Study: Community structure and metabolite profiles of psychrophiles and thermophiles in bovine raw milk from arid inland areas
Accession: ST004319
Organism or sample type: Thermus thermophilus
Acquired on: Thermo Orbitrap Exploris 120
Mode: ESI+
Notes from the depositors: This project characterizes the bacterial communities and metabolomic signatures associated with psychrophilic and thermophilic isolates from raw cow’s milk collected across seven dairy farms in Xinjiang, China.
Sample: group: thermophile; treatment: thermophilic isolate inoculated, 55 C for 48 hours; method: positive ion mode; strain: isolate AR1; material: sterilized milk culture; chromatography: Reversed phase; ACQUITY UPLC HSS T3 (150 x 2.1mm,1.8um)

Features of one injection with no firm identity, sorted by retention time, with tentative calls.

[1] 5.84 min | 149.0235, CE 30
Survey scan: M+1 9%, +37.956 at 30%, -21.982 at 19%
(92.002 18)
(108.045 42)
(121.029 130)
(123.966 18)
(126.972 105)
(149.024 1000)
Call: Ion formula C8H5O3+; adduct and structure open. May be an in-source fragment.

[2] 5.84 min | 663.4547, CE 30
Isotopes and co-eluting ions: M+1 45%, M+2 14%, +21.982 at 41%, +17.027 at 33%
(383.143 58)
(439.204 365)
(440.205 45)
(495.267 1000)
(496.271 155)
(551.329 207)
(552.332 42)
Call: [M+H]+ of C42H63O4P, probably Tris(2,4-di-tert-butylphenyl)phosphate, CC(C)(C)c1ccc(OP(=O)(Oc2ccc(C(C)(C)C)cc2C(C)(C)C)Oc2ccc(C(C)(C)C)cc2C(C)(C)C)c(C(C)(C)C)c1.
Annotated peaks: 383.143: C22H24O4P+ | 439.204: C26H32O4P+ | 495.267: C30H40O4P+ | 551.329: C34H48O4P+
Chance of each structure for C42H63O4P [M+H]+: Tris(2,4-di-tert-butylphenyl)phosphate, CC(C)(C)c1ccc(OP(=O)(Oc2ccc(C(C)(C)C)cc2C(C)(C)C)Oc2ccc(C(C)(C)C)cc2C(C)(C)C)c(C(C)(C)C)c1 (83%) | other (17%)

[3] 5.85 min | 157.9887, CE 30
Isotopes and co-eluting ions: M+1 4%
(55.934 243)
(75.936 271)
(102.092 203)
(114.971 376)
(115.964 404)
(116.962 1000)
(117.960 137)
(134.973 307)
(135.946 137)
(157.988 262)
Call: Reads as inorganic or metal-containing ion.

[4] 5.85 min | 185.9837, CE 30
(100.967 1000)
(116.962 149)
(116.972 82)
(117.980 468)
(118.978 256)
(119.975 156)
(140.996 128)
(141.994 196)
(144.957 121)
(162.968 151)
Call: Reads as inorganic or metal-containing ion.

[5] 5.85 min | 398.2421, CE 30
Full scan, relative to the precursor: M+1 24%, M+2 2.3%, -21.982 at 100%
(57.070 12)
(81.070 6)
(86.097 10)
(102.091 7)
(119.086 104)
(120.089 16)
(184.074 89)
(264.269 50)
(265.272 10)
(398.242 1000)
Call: Small ions: 119.086 C9H11+, 102.091 C5H12NO+, 86.097 C5H12N+, 81.070 C6H9+, 57.070 C4H9+. Formula: undetermined. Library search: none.

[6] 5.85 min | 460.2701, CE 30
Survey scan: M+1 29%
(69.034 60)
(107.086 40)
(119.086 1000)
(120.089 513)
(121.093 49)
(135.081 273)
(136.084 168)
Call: Small ions: 135.081 C9H11O+, 119.086 C9H11+, 69.034 C4H5O+. Formula: undetermined. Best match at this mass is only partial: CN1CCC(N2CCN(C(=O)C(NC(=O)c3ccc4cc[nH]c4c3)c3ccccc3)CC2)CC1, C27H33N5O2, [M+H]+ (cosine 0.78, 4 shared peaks).

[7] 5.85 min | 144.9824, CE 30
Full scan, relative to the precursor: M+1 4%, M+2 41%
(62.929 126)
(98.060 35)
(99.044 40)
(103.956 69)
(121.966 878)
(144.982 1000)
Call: Reads as inorganic or metal-containing ion.

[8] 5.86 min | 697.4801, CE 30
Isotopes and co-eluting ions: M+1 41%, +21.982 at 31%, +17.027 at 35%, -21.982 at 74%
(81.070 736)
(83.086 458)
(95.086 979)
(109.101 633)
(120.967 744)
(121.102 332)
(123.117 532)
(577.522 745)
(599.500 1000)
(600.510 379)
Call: Ion formula C39H70O8P+; adduct and structure open. Class: Glycerophospholipids. This scan alone may not settle the call.
Annotated peaks: 81.070: C6H9+ | 83.086: C6H11+ | 95.086: C7H11+ | 109.101: C8H13+ | 121.102: C9H13+ | 123.117: C9H15+ | 577.522: C37H69O4+

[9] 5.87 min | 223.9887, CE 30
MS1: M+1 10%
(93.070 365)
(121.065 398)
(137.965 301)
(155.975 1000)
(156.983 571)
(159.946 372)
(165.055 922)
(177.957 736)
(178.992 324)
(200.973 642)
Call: Formula: undetermined. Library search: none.

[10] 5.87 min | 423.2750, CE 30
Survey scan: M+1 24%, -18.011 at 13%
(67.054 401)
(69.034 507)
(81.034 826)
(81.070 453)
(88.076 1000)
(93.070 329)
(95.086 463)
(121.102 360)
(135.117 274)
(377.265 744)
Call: Ion formula probably C24H39O6+.
Annotated peaks: 67.054: C5H7+ | 69.034: C4H5O+ | 81.034: C5H5O+ | 81.070: C6H9+ | 93.070: C7H9+ | 95.086: C7H11+ | 121.102: C9H13+ | 135.117: C10H15+

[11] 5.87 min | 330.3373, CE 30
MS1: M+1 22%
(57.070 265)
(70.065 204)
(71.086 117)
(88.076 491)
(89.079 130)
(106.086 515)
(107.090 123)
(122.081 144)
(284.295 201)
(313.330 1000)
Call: Ion formula C20H44NO2+; adduct and structure open. Class: Fatty Acyls. May be an in-source fragment.
Annotated peaks: 57.070: C4H9+ | 71.086: C5H11+ | 284.295: C18H38NO+

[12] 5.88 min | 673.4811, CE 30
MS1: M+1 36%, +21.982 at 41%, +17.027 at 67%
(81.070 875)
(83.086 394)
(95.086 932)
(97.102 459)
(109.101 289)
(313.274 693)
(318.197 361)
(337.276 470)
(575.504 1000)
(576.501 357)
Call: Likely formula C37H69O8P ([M+H]+, ion C37H70O8P+). Class: Glycerophospholipids.
Annotated peaks: 81.070: C6H9+ | 83.086: C6H11+ | 95.086: C7H11+ | 97.102: C7H13+ | 109.101: C8H13+ | 313.274: C19H37O3+ | 337.276: C21H37O3+ | 575.504: C37H67O4+

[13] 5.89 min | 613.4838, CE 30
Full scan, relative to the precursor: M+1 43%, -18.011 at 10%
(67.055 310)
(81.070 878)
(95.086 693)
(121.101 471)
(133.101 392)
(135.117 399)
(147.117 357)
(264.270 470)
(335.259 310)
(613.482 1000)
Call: Ion formula probably C39H65O5+.
Annotated peaks: 67.055: C5H7+ | 81.070: C6H9+ | 95.086: C7H11+ | 121.101: C9H13+ | 133.101: C10H13+ | 135.117: C10H15+ | 147.117: C11H15+ | 335.259: C21H35O3+ | 613.482: C39H65O5+ precursor

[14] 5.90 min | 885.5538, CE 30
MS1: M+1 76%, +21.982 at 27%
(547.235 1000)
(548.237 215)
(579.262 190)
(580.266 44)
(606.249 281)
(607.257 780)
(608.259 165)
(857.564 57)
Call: [M+H]+ of C55H72N4O6; a weak lead is Pheophytin-b, C=Cc1c(C)c2cc3nc(c4c5[nH]c(cc6nc(cc1[nH]2)C(C=O)=C6CC)c(C)c5C(=O)C4C(=O)OC)C(CCC(=O)OCC=C(C)CCCC(C)CCCC(C)CCCC(C)C)C3C or something close to it. Class: Tetrapyrroles and derivatives.
Annotated peaks: 547.235: C33H31N4O4+ | 579.262: C34H35N4O5+ | 606.249: C35H34N4O6+• | 607.257: C35H35N4O6+
Chance of each structure for C55H72N4O6 [M+H]+: Pheophytin-b, C=Cc1c(C)c2cc3nc(c4c5[nH]c(cc6nc(cc1[nH]2)C(C=O)=C6CC)c(C)c5C(=O)C4C(=O)OC)C(CCC(=O)OCC=C(C)CCCC(C)CCCC(C)CCCC(C)C)C3C (65%) | other (35%)

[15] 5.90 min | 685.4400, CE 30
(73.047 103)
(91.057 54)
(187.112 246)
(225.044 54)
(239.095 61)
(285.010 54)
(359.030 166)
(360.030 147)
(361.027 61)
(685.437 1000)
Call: Reads as siloxane background ion. The spectrum may be mixed.

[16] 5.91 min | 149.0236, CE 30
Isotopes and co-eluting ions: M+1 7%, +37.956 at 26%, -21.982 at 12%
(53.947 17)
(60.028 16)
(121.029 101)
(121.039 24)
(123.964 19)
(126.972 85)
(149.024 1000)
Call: Ion formula probably C8H5O3+. May be an in-source fragment.

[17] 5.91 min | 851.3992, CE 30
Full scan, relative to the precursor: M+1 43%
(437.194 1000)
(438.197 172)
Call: Ion formula probably C48H60NaO12+.
Annotated peaks: 437.194: C24H30NaO6+

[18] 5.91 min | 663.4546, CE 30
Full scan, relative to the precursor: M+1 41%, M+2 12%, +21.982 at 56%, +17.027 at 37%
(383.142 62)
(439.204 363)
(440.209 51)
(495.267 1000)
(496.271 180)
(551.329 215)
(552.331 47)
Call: [M+H]+ of C42H63O4P, probably Tris(2,4-di-tert-butylphenyl)phosphate, CC(C)(C)c1ccc(OP(=O)(Oc2ccc(C(C)(C)C)cc2C(C)(C)C)Oc2ccc(C(C)(C)C)cc2C(C)(C)C)c(C(C)(C)C)c1.
Annotated peaks: 383.142: C22H24O4P+ | 439.204: C26H32O4P+ | 495.267: C30H40O4P+ | 551.329: C34H48O4P+
Chance of each structure for C42H63O4P [M+H]+: Tris(2,4-di-tert-butylphenyl)phosphate, CC(C)(C)c1ccc(OP(=O)(Oc2ccc(C(C)(C)C)cc2C(C)(C)C)Oc2ccc(C(C)(C)C)cc2C(C)(C)C)c(C(C)(C)C)c1 (83%) | other (17%)

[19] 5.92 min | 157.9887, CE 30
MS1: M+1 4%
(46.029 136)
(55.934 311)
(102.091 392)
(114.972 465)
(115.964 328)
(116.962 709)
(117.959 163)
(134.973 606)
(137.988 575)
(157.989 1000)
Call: Reads as inorganic or metal-containing ion.

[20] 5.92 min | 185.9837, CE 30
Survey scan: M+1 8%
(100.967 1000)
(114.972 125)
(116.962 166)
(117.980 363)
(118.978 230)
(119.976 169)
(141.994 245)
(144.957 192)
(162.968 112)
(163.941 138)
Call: Reads as inorganic or metal-containing ion.

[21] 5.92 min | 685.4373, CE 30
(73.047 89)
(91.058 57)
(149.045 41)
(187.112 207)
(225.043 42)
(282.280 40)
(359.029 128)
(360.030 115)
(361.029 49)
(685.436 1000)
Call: Reads as siloxane background ion. The spectrum may be mixed.

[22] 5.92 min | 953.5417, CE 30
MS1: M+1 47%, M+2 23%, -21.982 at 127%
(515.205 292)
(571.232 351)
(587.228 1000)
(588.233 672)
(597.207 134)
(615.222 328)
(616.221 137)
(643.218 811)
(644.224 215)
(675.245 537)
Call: Ion formula probably C56H74N4NaO8+. This ion alone may not settle the call.
Annotated peaks: 615.222: C34H32N4NaO6+ | 643.218: C35H32N4NaO7+

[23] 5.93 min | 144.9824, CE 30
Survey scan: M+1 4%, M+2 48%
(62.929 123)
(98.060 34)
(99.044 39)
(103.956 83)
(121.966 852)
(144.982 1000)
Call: Reads as inorganic or metal-containing ion.

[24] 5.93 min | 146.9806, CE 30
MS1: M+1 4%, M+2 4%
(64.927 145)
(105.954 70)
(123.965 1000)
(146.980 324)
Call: Reads as magnesium adduct ion (MgC2H4N2O2Cl+).

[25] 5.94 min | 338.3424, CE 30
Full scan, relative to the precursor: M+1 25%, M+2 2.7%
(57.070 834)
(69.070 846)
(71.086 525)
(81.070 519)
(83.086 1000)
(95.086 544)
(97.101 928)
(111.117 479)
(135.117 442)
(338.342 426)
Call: Likely formula C22H43NO ([M+H]+, ion C22H44NO+).
Annotated peaks: 57.070: C4H9+ | 69.070: C5H9+ | 71.086: C5H11+ | 81.070: C6H9+ | 83.086: C6H11+ | 95.086: C7H11+ | 97.101: C7H13+ | 111.117: C8H15+ | 135.117: C10H15+ | 338.342: C22H44NO+ precursor

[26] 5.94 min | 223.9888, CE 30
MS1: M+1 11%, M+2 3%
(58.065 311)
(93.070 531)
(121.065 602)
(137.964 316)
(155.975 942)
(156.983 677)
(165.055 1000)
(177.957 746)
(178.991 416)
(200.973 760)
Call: Reads as inorganic or metal-containing ion. This scan alone may not settle the call.

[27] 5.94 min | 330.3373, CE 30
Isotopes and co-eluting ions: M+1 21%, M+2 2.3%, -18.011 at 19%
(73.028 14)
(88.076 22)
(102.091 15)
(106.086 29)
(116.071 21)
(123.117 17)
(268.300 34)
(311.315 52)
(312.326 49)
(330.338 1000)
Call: Ion formula C20H44NO2+; adduct and structure open.
Annotated peaks: 73.028: C3H5O2+ | 123.117: C9H15+ | 268.300: C18H38N+ | 312.326: C20H42NO+ | 330.338: C20H44NO2+ precursor

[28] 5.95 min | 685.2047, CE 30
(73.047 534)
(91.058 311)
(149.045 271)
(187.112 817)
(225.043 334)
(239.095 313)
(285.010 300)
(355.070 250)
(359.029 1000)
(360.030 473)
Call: Reads as siloxane background ion. The spectrum may be mixed.

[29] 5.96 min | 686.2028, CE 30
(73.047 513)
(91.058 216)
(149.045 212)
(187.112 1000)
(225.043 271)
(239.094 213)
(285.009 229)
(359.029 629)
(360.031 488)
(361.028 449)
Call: Reads as siloxane background ion. The spectrum may be mixed.

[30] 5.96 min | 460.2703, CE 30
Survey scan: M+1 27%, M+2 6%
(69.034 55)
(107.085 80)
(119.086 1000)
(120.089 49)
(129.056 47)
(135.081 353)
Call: Small ions: 135.081 C9H11O+, 119.086 C9H11+, 107.085 C8H11+, 69.034 C4H5O+. Formula: undetermined. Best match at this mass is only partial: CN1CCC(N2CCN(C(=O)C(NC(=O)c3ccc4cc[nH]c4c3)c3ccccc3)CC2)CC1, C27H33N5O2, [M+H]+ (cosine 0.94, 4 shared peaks).
